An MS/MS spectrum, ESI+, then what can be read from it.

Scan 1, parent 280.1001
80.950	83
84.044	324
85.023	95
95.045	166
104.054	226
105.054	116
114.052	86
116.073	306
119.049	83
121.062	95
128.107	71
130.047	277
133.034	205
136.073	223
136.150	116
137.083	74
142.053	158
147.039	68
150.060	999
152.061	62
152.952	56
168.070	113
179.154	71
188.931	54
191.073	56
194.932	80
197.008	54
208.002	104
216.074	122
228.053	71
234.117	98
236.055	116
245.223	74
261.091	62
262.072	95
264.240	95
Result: By mass alone: 105.054 C4H9O3+, 84.044 C4H6NO+. Often a marker: 84.044 (glutamate or glutamine fragment); isomers are possible. Retention time: 0.8 min.

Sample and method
Source: Homo sapiens
MS platform: impact
Preparation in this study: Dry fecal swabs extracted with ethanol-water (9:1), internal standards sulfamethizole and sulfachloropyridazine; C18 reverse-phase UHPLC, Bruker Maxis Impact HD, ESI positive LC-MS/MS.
Run details: material: feces; method: C18 reverse phase, ESI positive, Maxis Impact HD; clinical group: healthy; extract: ethanol-water (9:1); time: day 24
Project: Malawi Legume Study
Keywords: Stool, metabolomics
